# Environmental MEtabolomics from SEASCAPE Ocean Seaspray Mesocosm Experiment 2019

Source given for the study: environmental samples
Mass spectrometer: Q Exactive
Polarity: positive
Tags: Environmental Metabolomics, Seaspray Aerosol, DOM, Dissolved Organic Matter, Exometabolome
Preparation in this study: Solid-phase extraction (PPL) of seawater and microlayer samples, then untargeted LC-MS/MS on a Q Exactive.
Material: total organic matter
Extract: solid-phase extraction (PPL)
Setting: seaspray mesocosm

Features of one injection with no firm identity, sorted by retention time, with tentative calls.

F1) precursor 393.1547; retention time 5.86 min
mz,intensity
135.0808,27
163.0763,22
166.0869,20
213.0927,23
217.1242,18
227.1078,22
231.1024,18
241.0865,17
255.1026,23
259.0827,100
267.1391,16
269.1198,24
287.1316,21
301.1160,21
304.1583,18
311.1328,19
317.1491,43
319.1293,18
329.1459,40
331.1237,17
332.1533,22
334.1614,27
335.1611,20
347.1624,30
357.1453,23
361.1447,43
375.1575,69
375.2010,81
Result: Precursor loses C6H10O5 to 231.1024. Small ions: 166.0869 C9H12NO2+, 135.0808 C9H11O+. No confident formula. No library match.

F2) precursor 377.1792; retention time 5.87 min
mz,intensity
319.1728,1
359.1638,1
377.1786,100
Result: The ion is C15H30NaO9+. Another ion of the same compound would help confirm this.

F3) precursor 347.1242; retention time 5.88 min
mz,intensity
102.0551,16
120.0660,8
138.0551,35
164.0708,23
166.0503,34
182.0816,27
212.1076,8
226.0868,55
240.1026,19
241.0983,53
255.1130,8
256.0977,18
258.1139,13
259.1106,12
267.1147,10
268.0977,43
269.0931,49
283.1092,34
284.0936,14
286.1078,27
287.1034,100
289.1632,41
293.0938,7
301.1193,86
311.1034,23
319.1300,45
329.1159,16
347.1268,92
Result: Ion C17H19N2O6+, likely [M+H]+ of C17H18N2O6; structure open. Estimated probability 0.80.
Peak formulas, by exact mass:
102.0551 = C4H8NO2+
120.0660 = C4H10NO3+
138.0551 = C7H8NO2+
164.0708 = C9H10NO2+ (loss of C8H9NO4)
166.0503 = C8H8NO3+ (loss of C9H11NO3)
182.0816 = C9H12NO3+ (loss of C8H7NO3)
212.1076 = C14H14NO+ (loss of C3H5NO5)
226.0868 = C14H12NO2+ (loss of C3H7NO4)
240.1026 = C15H14NO2+ (loss of C2H5NO4)
255.1130 = C15H15N2O2+ (loss of C2H4O4)
256.0977 = C15H14NO3+ (loss of C2H5NO3)
268.0977 = C16H14NO3+ (loss of CH5NO3)
286.1078 = C16H16NO4+ (loss of CH3NO2)
287.1034 = C15H15N2O4+ (loss of C2H4O2)
301.1193 = C16H17N2O4+ (loss of CH2O2)
311.1034 = C17H15N2O4+ (loss of 2 H2O)
319.1300 = C16H19N2O5+ (loss of CO)
347.1268 = precursor

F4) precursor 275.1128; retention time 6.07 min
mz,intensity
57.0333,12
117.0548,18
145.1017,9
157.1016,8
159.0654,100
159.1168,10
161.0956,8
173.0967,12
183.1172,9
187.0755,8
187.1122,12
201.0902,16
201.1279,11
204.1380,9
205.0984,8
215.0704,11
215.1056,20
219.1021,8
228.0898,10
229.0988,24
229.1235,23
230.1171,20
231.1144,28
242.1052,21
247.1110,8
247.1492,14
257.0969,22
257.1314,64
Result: Best ion formula, uncertain: C12H19O7+.

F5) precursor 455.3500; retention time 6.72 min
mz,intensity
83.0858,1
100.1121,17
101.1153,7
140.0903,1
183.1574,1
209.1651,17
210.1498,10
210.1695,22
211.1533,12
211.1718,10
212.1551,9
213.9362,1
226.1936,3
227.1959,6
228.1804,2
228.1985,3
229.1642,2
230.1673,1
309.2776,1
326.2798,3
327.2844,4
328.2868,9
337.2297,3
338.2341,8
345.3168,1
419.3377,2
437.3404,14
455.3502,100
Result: Precursor loses H2O to 437.3404. Small ions: 100.1121 C6H14N+. No confident formula. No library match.

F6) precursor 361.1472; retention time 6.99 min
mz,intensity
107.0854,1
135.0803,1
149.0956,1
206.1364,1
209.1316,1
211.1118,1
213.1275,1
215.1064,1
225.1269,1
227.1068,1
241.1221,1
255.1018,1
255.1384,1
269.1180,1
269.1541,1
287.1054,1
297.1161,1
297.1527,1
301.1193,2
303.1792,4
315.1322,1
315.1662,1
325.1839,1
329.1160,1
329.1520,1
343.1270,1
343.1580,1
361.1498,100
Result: Small ions: 135.0803 C9H11O+, 107.0854 C8H11+. No confident formula. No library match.

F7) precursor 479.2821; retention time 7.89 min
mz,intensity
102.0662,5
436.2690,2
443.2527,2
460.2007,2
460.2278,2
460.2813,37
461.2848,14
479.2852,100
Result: Best ion formula, uncertain: C21H44NaO10+. Another ion of the same compound would help confirm this.

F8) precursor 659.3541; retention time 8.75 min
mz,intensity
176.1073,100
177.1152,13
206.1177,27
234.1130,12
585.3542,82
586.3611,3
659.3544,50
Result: Precursor loses C2H2O3 to 585.3542. Tentative formulas, best first: C35H51N2O10+ 0.28. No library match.

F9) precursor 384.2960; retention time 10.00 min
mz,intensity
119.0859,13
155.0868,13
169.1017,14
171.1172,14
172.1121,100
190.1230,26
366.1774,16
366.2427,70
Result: Small ions: 172.1121 C12H14N+, 171.1172 C13H15+, 169.1017 C13H13+, 119.0859 C9H11+. No confident formula. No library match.

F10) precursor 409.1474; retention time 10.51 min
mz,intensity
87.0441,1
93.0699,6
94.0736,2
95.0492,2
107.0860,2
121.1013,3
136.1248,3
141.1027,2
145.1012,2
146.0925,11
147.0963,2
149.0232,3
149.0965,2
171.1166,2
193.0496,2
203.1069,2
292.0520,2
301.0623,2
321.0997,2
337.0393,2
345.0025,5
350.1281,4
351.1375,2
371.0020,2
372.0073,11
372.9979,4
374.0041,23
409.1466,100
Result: Small ions: 171.1166 C13H15+, 149.0965 C10H13O+, 146.0925 C5H12N3O2+, 145.1012 C11H13+, 141.1027 C7H13N2O+, 121.1013 C9H13+, 107.0860 C8H11+, 95.0492 C6H7O+, 93.0699 C7H9+, 87.0441 C4H7O2+. No confident formula. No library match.

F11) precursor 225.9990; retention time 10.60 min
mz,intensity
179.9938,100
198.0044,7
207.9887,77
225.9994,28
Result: [M+H]+ of C9H7NO2S2, probably 2-(1,3-benzothiazol-2-ylsulfanyl)acetic acid, O=C(O)CSc1nc2ccccc2s1. Estimated probability 0.79.
Peak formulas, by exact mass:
179.9938 = C8H6NS2+ (loss of CH2O2)
198.0044 = C8H8NOS2+ (loss of CO)
207.9887 = C9H6NOS2+ (loss of H2O)
225.9994 = precursor
Candidates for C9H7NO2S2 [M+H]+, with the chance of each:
2-(1,3-benzothiazol-2-ylsulfanyl)acetic acid, O=C(O)CSc1nc2ccccc2s1 79%
other 21%

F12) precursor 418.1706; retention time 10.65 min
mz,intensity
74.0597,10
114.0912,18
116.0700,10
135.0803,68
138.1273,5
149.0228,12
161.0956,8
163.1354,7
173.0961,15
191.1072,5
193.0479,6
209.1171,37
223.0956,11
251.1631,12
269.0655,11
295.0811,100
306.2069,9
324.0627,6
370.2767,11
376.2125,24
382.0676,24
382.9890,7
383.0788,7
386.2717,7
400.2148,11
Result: Best ion formula, uncertain: C18H28NO10+. Another ion of the same compound would help confirm this.

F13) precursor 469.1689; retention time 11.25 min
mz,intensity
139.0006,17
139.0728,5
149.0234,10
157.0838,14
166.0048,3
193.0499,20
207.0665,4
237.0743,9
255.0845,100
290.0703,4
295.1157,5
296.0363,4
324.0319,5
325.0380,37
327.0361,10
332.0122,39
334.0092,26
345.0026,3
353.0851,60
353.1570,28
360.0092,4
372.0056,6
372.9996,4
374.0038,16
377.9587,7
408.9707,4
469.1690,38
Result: Best ion formula, uncertain: C20H30NaO11+. Estimated probability 0.65.
Peak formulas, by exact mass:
139.0006 = C4H4NaO4+
139.0728 = C6H12NaO2+
149.0234 = C8H5O3+
157.0838 = C6H14NaO3+
193.0499 = C10H9O4+
237.0743 = C10H14NaO5+
255.0845 = C10H16NaO6+
295.1157 = C13H20NaO6+ (loss of C7H10O5)
353.0851 = C14H18NaO9+ (loss of C6H12O2)
353.1570 = C16H26NaO7+ (loss of C4H4O4)
469.1690 = precursor

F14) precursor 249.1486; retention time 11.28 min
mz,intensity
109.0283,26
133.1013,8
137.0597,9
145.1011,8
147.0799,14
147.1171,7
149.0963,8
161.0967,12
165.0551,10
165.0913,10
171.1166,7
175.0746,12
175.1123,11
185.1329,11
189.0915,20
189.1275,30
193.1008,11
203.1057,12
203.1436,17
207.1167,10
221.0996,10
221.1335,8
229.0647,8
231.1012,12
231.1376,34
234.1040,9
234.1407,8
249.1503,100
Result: Precursor loses H2O to 231.1376, CH2O2 to 203.1436, C2H6O to 203.1057, C2H4O2 to 189.1275. Tentative formulas, best first: C15H21O3+ 0.95. Assuming C15H21O3+: peaks explained: 231.1376 C15H19O2+, 203.1436 C14H19O+, 189.1275 C13H17O+, 189.0915 C12H13O2+, 185.1329 C14H17+, 175.1123 C12H15O+, 175.0746 C11H11O2+, 171.1166 C13H15+, 165.0913 C10H13O2+, 165.0551 C9H9O3+, 161.0967 C11H13O+, 149.0963 C10H13O+, 147.1171 C11H15+, 147.0799 C10H11O+, 145.1011 C11H13+, 137.0597 C8H9O2+, 133.1013 C10H13+, 109.0283 C6H5O2+. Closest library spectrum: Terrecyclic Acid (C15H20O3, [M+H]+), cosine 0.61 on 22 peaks; too weak to name it.

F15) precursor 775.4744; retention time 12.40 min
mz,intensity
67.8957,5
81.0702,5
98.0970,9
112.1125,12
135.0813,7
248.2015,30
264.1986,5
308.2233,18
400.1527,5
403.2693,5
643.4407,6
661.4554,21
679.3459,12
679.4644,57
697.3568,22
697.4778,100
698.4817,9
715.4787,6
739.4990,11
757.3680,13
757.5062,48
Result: Precursor loses HCl to 739.4990. Small ions: 112.1125 C7H14N+, 98.0970 C6H12N+, 81.0702 C6H9+. No confident formula. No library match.

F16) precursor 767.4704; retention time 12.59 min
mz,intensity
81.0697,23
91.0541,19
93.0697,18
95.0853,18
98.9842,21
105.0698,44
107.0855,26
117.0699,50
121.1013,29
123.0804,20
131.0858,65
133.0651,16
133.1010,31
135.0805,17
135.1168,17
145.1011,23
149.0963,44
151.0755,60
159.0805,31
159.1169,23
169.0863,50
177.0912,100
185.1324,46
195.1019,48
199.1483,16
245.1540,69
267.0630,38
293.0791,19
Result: Small ions: 169.0863 C9H13O3+, 159.1169 C12H15+, 151.0755 C9H11O2+, 149.0963 C10H13O+, 145.1011 C11H13+, 135.1168 C10H15+, 135.0805 C9H11O+, 133.1010 C10H13+, 131.0858 C10H11+, 123.0804 C8H11O+, 121.1013 C9H13+, 117.0699 C9H9+, 107.0855 C8H11+, 105.0698 C8H9+, 95.0853 C7H11+, 93.0697 C7H9+, 91.0541 C7H7+, 81.0697 C6H9+. Commonly read as 91.0541 (benzyl or tropylium), though other structures fit. No confident formula. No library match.

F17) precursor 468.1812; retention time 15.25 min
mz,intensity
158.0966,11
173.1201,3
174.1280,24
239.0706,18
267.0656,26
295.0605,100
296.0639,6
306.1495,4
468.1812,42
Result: Ion C29H26NO5+, likely [M+H]+ of C29H25NO5; structure open. Estimated probability 0.83.
Peak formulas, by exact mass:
158.0966 = C11H12N+
174.1280 = C12H16N+
239.0706 = C15H11O3+
267.0656 = C16H11O4+
295.0605 = C17H11O5+ (loss of C12H15N)
306.1495 = C20H20NO2+ (loss of C9H6O3)
468.1812 = precursor

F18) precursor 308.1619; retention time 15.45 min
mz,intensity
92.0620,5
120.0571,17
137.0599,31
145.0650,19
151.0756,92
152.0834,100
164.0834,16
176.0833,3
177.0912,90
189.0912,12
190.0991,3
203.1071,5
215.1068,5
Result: Small ions: 151.0756 C9H11O2+, 137.0599 C8H9O2+. No confident formula. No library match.

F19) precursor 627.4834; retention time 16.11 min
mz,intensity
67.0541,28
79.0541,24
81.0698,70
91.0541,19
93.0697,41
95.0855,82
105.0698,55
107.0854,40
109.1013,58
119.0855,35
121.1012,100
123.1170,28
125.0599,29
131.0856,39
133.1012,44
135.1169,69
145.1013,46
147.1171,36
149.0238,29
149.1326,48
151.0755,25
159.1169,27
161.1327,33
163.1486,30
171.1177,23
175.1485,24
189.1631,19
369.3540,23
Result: Ion C36H67O8+, likely [M+H]+ of C36H66O8; structure open. Estimated probability 0.82.
Peak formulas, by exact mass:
67.0541 = C5H7+
79.0541 = C6H7+
81.0698 = C6H9+
91.0541 = C7H7+
93.0697 = C7H9+
95.0855 = C7H11+
105.0698 = C8H9+
107.0854 = C8H11+
109.1013 = C8H13+
119.0855 = C9H11+
121.1012 = C9H13+
123.1170 = C9H15+
125.0599 = C7H9O2+
131.0856 = C10H11+
133.1012 = C10H13+
135.1169 = C10H15+
145.1013 = C11H13+
147.1171 = C11H15+
149.0238 = C8H5O3+
149.1326 = C11H17+
151.0755 = C9H11O2+
159.1169 = C12H15+
161.1327 = C12H17+
163.1486 = C12H19+
171.1177 = C13H15+
175.1485 = C13H19+
189.1631 = C14H21+
